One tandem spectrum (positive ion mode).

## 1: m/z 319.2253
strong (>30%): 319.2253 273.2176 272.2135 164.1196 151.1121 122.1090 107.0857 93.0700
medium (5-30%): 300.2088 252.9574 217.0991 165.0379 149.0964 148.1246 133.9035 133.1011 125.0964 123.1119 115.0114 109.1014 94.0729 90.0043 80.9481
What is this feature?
Ion formula probably C20H31O3+. This scan alone may not settle the call. Confidence 0.72. Eluted at 6.3 min.
Possible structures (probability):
  Isosteviol, CC12CCC3C(CCC4C(C)(C(=O)O)CCCC34C)(CC1=O)C2 as [M+H]+: 0.08
  Steviol, C=C1CC23CCC4C(C)(C(=O)O)CCCC4(C)C2CCC1(O)C3 as [M+H]+: 0.06
  C=C1CCC2C(C)(C(=O)O)CCCC2(C)C1CCC(=CCO)CO as [M+H-H2O]+: 0.04
  CC(C)C1=CC2(O)CCC3C(C)(C)CCCC34C(=O)OC24CC1 as [M+H]+: 0.03
  other: 0.79
Fragment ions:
  319.2253 precursor
  272.2135 C19H28O+•
  164.1196 C11H16O+•
  151.1121 C10H15O+
  149.0964 C10H13O+
  148.1246 C11H16+•
  133.1011 C10H13+
  125.0964 C8H13O+
  109.1014 C8H13+
  107.0857 C8H11+
  93.0700 C7H9+

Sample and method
Source: Rattus norvegicus
Instrument: Q Exactive
Preparation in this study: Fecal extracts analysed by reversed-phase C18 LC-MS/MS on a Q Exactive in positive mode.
Material: feces
Setting: normal light-dark cycle
Treatment: prebiotic diet
Project: ONR Primary - Rat - fecal
Keywords: ONR, Stool, metabolomics, sleep, GNPS
